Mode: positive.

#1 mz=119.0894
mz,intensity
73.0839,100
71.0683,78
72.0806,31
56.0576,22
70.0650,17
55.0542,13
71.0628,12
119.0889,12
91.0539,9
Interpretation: Composition C5H12NO2+; not identified further. The selected precursor is its M+1 isotope peak. Retention time: 6.9 min. Collision energy 50.

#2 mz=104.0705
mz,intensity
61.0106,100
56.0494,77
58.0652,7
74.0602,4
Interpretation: Likely formula C4H9NO2 ([M+H]+, ion C4H10NO2+). Some main peaks are unassigned, so the spectrum may be mixed. The spectrum may be mixed. Retention time: 6.9 min. Collision energy 50.

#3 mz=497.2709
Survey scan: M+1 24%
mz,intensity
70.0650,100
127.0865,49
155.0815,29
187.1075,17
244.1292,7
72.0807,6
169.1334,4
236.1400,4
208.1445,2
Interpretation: Tentatively CC(NC(=O)C1CCCN1C(=O)CNC(=O)C(NC(=O)C1CCCN1C(=O)CN)C(C)C)C(=O)O or a related isomer (C22H36N6O7, [M+H]+). Retention time: 6.9 min. Collision energy 50.
Chance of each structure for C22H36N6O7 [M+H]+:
CC(NC(=O)C1CCCN1C(=O)CNC(=O)C(NC(=O)C1CCCN1C(=O)CN)C(C)C)C(=O)O 0.55
something else 0.45
Peak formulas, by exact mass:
244.1292 = C10H18N3O4+
187.1075 = C8H15N2O3+
169.1334 = C9H17N2O+
155.0815 = C7H11N2O2+
127.0865 = C6H11N2O+
72.0807 = C4H10N+
70.0650 = C4H8N+

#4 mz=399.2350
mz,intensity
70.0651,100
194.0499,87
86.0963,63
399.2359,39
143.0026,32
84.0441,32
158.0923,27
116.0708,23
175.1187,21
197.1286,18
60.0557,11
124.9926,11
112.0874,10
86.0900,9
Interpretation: [M+H]+ of C17H30N6O5; probably Pyroglutamylisoleucylarginine, CCC(C)C(NC(=O)C1CCC(=O)N1)C(=O)NC(CCCN=C(N)N)C(=O)O or a near isomer. Retention time: 7.0 min. Collision energy 50.
Chance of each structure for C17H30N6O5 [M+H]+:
CC(C)CC(NC(=O)C1CCC(=O)N1)C(=O)NC(CCCN=C(N)N)C(=O)O 0.23
Pyroglutamylisoleucylarginine, CCC(C)C(NC(=O)C1CCC(=O)N1)C(=O)NC(CCCN=C(N)N)C(=O)O 0.06
something else 0.71
Peak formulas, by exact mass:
399.2359 = C17H31N6O5+ precursor
197.1286 = C10H17N2O2+
175.1187 = C6H15N4O2+
158.0923 = C6H12N3O2+
116.0708 = C5H10NO2+
112.0874 = C5H10N3+
86.0963 = C5H12N+
84.0441 = C4H6NO+
70.0651 = C4H8N+

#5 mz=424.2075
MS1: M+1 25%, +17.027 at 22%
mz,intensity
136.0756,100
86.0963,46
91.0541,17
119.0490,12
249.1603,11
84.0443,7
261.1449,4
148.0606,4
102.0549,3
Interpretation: Tentatively Tyr-Ile-Glu, CCC(C)C(NC(=O)C(N)Cc1ccc(O)cc1)C(=O)NC(CCC(=O)O)C(=O)O or a related isomer (C20H29N3O7, [M+H]+). Retention time: 6.9 min. Collision energy 50.
Chance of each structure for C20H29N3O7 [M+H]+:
Tyr-Leu-Glu, CC(C)CC(NC(=O)C(N)Cc1ccc(O)cc1)C(=O)NC(CCC(=O)O)C(=O)O 0.30
Tyr-Ile-Glu, CCC(C)C(NC(=O)C(N)Cc1ccc(O)cc1)C(=O)NC(CCC(=O)O)C(=O)O 0.05
Tyr-Glu-Leu, CC(C)CC(NC(=O)C(CCC(=O)O)NC(=O)C(N)Cc1ccc(O)cc1)C(=O)O 0.03
something else 0.62
Peak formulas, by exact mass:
261.1449 = C11H21N2O5+
249.1603 = C14H21N2O2+
136.0756 = C8H10NO+
119.0490 = C8H7O+
91.0541 = C7H7+
86.0963 = C5H12N+
84.0443 = C4H6NO+

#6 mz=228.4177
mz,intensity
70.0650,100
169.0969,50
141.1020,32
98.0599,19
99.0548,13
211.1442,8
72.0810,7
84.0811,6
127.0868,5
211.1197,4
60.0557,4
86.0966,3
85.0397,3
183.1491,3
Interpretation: Unassigned. Retention time: 6.9 min. Collision energy 50.

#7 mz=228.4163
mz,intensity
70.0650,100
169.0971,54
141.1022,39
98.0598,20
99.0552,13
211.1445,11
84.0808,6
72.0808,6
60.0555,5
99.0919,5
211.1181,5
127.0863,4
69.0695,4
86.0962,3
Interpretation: Unknown. The spectrum may be mixed. Retention time: 6.9 min. Collision energy 50.

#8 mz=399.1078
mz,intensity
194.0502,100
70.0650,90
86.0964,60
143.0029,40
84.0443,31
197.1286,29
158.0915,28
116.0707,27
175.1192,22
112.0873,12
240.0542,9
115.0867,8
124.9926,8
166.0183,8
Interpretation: Tentative formulas, best first: C14H19N6O6S+ (83% of fragment height). If right, neutral C14H18N6O6S, [M+H]+. Under C14H19N6O6S+: fragment formulas: 197.1286 C10H17N2O2+, 194.0502 C7H8N5S+, 175.1192 C6H15N4O2+, 166.0183 C5H4N5S+, 158.0915 C6H12N3O2+, 116.0707 C5H10NO2+, 115.0867 C5H11N2O+, 112.0873 C5H10N3+, 86.0964 C5H12N+, 84.0443 C4H6NO+, 70.0650 C4H8N+. The spectrum may be mixed. Retention time: 6.9 min. Collision energy 50.

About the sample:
Organism or sample type: Escherichia coli
MS platform: Thermo Orbitrap Exploris 240
Time: 2 h
Material: culture supernatant
Dose: 4x MIC
Strain: clinical isolate
Sample: treatment: 4MIC CZA - 0MIC TGC; timepoint: 2h
Project: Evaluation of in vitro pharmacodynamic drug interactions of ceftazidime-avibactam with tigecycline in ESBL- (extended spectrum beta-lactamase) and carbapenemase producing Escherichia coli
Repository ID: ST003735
